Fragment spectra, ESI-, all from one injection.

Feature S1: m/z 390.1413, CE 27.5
strong (>30%): 59.014 [C2H3O2-] 71.014 [C3H3O2-] 89.024 [C3H5O3-] 125.025 [C6H5O3-] 149.046 [C5H9O5-]
medium (5-30%): 73.029 [C3H5O2-] 97.030 [C5H5O2-] 99.009 [C4H3O3-] 101.024 [C4H5O3-] 131.035 [C5H7O4-] 191.056 [C7H11O6- loss of C9H13NO4] 233.066 [C9H13O7- loss of C7H11NO3] 293.088 [C11H17O9- loss of C5H7NO] 306.077
Result: Tentative composition C16H24NO10-. Estimated probability 0.59.

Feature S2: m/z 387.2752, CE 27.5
strong (>30%): 59.014 [C2H3O2-]
medium (5-30%): 253.217 [C16H29O2- loss of C5H10O4]
Result: Likely the lipid MG 16:1 (C19H36O4, [M+CH3COO]-). Estimated probability 0.78.

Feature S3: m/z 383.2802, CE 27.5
strong (>30%): 59.014 [C2H3O2-]
weak (<5%): 61.988
Result: Ion C22H39O5-, likely [M-H]- of C22H40O5; structure open. Estimated probability 0.82.

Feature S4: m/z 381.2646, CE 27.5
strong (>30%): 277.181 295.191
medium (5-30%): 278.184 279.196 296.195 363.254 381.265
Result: Ion C22H37O5-, likely [M-H]- of C22H38O5; structure open.

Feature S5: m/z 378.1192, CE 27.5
strong (>30%): 61.988
medium (5-30%): 59.014 [C2H3O2-]
Result: Tentative composition C18H20NO8-. Estimated probability 0.81.

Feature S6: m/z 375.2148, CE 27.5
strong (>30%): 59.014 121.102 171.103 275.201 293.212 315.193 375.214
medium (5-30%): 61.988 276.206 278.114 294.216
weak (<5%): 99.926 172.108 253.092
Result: Low-mass fragments fit 121.102 C9H13-, 59.014 C2H3O2-. Formula: undetermined. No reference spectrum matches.

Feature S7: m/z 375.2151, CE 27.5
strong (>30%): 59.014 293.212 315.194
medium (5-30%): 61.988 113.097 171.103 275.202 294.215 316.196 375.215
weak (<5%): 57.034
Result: Mass differences fit C2H4O2 to 315.194. Low-mass fragments fit 171.103 C9H15O3-, 113.097 C7H13O-, 59.014 C2H3O2-. Formula: undetermined. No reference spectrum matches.

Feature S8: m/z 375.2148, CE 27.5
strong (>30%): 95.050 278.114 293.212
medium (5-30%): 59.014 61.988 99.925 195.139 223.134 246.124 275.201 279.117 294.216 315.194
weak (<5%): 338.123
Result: Mass differences fit C2H4O2 to 315.194. Low-mass fragments fit 95.050 C6H7O-, 59.014 C2H3O2-. Formula: undetermined. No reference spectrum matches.

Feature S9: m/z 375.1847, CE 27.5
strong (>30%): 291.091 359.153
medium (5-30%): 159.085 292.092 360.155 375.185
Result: Ranked ion formulas (unconfirmed): C20H28N2O3P- 0.51. The first would be C20H29N2O3P as [M-H]-. If C20H28N2O3P-: main product ions: 359.153 C19H24N2O3P-, 291.091 C14H16N2O3P-. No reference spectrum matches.

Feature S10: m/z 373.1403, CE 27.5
strong (>30%): 122.061 [C7H8NO-] 132.046 [C8H6NO-] 152.072 [C8H10NO2-] 297.124 341.114
medium (5-30%): 59.014 [C2H3O2-] 103.004 [C3H3O4-] 104.051 [C7H6N-] 108.046 [C6H6NO-] 176.035 [C9H6NO3- loss of C10H15NO3] 269.129 [C16H17N2O2- loss of C3H4O4] 273.124 342.117 373.141 [C19H21N2O6- precursor]
Result: Ion C19H21N2O6-, likely [M-H]- of C19H22N2O6; structure open. Estimated probability 0.90.

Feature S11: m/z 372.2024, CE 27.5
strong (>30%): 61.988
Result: Ranked ion formulas (unconfirmed): C18H30NO7- 0.82. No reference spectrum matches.

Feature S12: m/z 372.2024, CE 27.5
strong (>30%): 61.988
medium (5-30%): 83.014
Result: Low-mass fragments fit 83.014 C4H3O2-. Ranked ion formulas (unconfirmed): C18H30NO7- 0.84. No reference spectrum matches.

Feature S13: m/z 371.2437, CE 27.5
strong (>30%): 371.243 [C20H35O6- precursor]
medium (5-30%): 59.014 [C2H3O2-] 61.988 71.050 [C4H7O-] 73.029 [C3H5O2-] 83.014 [C4H3O2-] 87.045 [C4H7O2-] 97.066 [C6H9O-] 121.029 [C7H5O2-] 159.103 [C8H15O3-] 327.254
weak (<5%): 136.053 [C8H8O2-•] 145.087 [C7H13O3-] 357.108
Result: Tentative composition C20H35O6-. Estimated probability 0.85.

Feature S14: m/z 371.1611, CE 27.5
strong (>30%): 136.077 [C8H10NO-] 190.051 [C10H8NO3- loss of C10H15NO2] 371.161 [C20H23N2O5- precursor]
medium (5-30%): 121.053 132.046 [C8H6NO-] 158.025 222.077 [C11H12NO4- loss of C9H11NO]
weak (<5%): 137.080
Result: Tentative composition C20H23N2O5-. Estimated probability 0.51.

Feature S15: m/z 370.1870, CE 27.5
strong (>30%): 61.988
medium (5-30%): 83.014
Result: Low-mass fragments fit 83.014 C4H3O2-. Ranked ion formulas (unconfirmed): C18H28NO7- 0.89. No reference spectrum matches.

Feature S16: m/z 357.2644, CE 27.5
strong (>30%): 132.046 357.264 [C20H37O5- precursor]
medium (5-30%): 57.034 [C3H5O-] 59.014 [C2H3O2-] 73.029 [C3H5O2-] 83.014 [C4H3O2-] 136.077 143.108 [C8H15O2-] 171.103 [C9H15O3- loss of C11H22O2] 173.118 [C9H17O3- loss of C11H20O2] 281.130 313.154 313.275 339.254 [C20H35O4- loss of H2O]
Result: Composition C20H37O5-; not identified further. Estimated probability 0.92.

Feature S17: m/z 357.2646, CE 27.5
strong (>30%): 57.034 [C3H5O-] 85.066 [C5H9O-] 121.030 [C7H5O2-] 313.275 357.264 [C20H37O5- precursor]
medium (5-30%): 143.108 [C8H15O2-] 169.124 [C10H17O2- loss of C10H20O3] 211.170 [C13H23O2- loss of C7H14O3] 297.243 314.278
weak (<5%): 83.014 [C4H3O2-] 195.176 [C13H23O- loss of C7H14O4] 237.222 295.265 [C19H35O2- loss of CH2O3]
Result: Composition C20H37O5-; not identified further. Estimated probability 1.00.

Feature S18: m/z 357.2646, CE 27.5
strong (>30%): 313.275 357.264 [C20H37O5- precursor]
medium (5-30%): 57.035 [C3H5O-] 71.050 [C4H7O-] 87.045 [C4H7O2-] 127.113 [C8H15O-] 139.113 [C9H15O-] 153.129 [C10H17O-] 157.123 [C9H17O2-] 171.139 [C10H19O2- loss of C10H18O3] 201.149 [C11H21O3- loss of C9H16O2] 311.259 314.278
weak (<5%): 113.097 [C7H13O-]
Result: Composition C20H37O5-; not identified further. Estimated probability 0.97.

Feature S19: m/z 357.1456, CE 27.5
strong (>30%): 132.046 [C8H6NO-] 136.077 [C8H10NO-] 325.119
medium (5-30%): 104.051 [C7H6N-] 108.046 [C6H6NO-] 108.082 [C7H10N-] 121.053 148.041 [C8H6NO2-] 176.035 [C9H6NO3- loss of C10H15NO2] 208.062 [C10H10NO4- loss of C9H11NO] 257.130 [C15H17N2O2- loss of C4H4O3] 281.130 [C17H17N2O2- loss of C2H4O3] 326.122 357.146 [C19H21N2O5- precursor]
Result: Tentative composition C19H21N2O5-. Estimated probability 0.51.

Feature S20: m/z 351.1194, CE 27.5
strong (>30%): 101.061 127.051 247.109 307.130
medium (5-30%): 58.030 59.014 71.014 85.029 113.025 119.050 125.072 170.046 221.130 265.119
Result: Mass differences fit CO2 to 307.130, C3H2O3 to 265.119. Low-mass fragments fit 127.051 C5H7N2O2-, 125.072 C6H9N2O-, 113.025 C5H5O3-, 101.061 C5H9O2-, 85.029 C4H5O2-, 71.014 C3H3O2-, 59.014 C2H3O2-, 58.030 C2H4NO-. Commonly read as 113.025 (hexuronic acid or hexose fragment), though other structures fit. Formula: undetermined. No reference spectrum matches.

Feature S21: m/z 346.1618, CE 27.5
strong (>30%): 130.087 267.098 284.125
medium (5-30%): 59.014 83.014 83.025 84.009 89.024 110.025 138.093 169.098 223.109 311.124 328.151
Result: Composition C14H24N3O7-; not identified further.

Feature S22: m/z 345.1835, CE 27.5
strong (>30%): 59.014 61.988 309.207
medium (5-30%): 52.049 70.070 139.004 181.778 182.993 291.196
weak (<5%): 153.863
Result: Tentative composition C18H30ClO4-.

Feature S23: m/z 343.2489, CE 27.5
strong (>30%): 201.113 [C10H17O4- loss of C9H18O] 343.249 [C19H35O5- precursor]
medium (5-30%): 125.097 [C8H13O-] 127.113 [C8H15O-] 139.113 [C9H15O-] 171.103 [C9H15O3- loss of C10H20O2]
weak (<5%): 155.108 [C9H15O2- loss of C10H20O3] 165.092 [C10H13O2- loss of C9H22O3] 199.098 [C10H15O4- loss of C9H20O] 202.117 275.202 [C18H27O2- loss of CH8O3] 293.213 [C18H29O3- loss of CH6O2] 311.223
Result: Ion C19H35O5-, likely [M-H]- of C19H36O5; structure open. Likely class: Fatty Acyls. Estimated probability 1.00.
Structure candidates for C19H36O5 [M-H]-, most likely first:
  CCCCCC=CC(OC)C(O)C(O)CCCCCCCC(=O)O (in silico), p=6%
  other, p=94%

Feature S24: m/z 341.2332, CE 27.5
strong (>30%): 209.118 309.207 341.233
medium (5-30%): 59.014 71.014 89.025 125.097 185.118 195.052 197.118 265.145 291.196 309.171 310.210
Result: Ion C19H33O5-, likely [M-H]- of C19H34O5; structure open.

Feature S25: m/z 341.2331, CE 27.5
strong (>30%): 341.233 [C19H33O5- precursor]
medium (5-30%): 97.066 [C6H9O-] 171.103 [C9H15O3- loss of C10H18O2] 193.123 [C12H17O2- loss of C7H16O3] 225.149 [C13H21O3- loss of C6H12O2] 243.160
weak (<5%): 69.035 [C4H5O-] 83.050 [C5H7O-] 84.022 125.098 [C8H13O-] 137.097 [C9H13O-] 194.126 211.134 [C12H19O3- loss of C7H14O2] 226.153
Result: A weak lead: FA 18:2;O3 methyl ester, C19H34O5, [M-H]-. Estimated probability 0.57.

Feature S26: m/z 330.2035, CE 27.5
strong (>30%): 130.087 [C6H12NO2-] 199.181 [C11H23N2O- loss of C4H5NO4] 330.203 [C15H28N3O5- precursor]
medium (5-30%): 73.041 [C2H5N2O-] 135.045 [C8H7O2- loss of C7H21N3O3] 140.072 [C7H10NO2- loss of C8H18N2O3] 169.098 [C8H13N2O2- loss of C7H15NO3] 199.109 [C9H15N2O3- loss of C6H13NO2] 256.203 [C13H26N3O2- loss of C2H2O3] 300.193
weak (<5%): 141.104 [C7H13N2O- loss of C8H15NO4] 182.155 [C11H20NO- loss of C4H8N2O4]
Result: Tentatively Ser-Leu-Ile, CCC(C)C(NC(=O)C(CC(C)C)NC(=O)C(N)CO)C(=O)O or a related isomer (C15H29N3O5, [M-H]-). Likely class: Carboxylic acids and derivatives. Estimated probability 0.51.
Structure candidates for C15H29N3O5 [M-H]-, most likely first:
  Ser-Leu-Leu, CC(C)CC(NC(=O)C(CC(C)C)NC(=O)C(N)CO)C(=O)O, p=6%
  Ser-Ile-Leu, CCC(C)C(NC(=O)C(N)CO)C(=O)NC(CC(C)C)C(=O)O, p=5%
  Ser-Ile-Ile, CCC(C)C(NC(=O)C(NC(=O)C(N)CO)C(C)CC)C(=O)O, p=4%
  Ser-Leu-Ile, CCC(C)C(NC(=O)C(CC(C)C)NC(=O)C(N)CO)C(=O)O, p=4%
  other, p=81%

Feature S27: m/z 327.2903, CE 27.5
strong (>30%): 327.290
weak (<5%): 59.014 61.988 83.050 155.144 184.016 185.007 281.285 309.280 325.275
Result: Composition C20H39O3-; not identified further.

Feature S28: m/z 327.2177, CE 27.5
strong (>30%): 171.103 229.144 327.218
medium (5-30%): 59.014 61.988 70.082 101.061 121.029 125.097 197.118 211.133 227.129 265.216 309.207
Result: Composition C18H31O5-; not identified further.

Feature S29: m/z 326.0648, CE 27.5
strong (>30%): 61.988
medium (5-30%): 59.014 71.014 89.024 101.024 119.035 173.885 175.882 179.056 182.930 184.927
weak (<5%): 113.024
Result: Ranked ion formulas (unconfirmed): C10H17NO9P- 0.66. If C10H17NO9P-: assigned ions: 179.056 C6H11O6-, 119.035 C4H7O4-, 113.024 C5H5O3-, 101.024 C4H5O3-, 89.024 C3H5O3-, 71.014 C3H3O2-, 59.014 C2H3O2-. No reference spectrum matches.

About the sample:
Source given for the study: Sedum alfredii
Mass spectrometer: Q Exactive
Project: Reference metabolome of Sedum alfredii, several tissues, redundant spectra removed
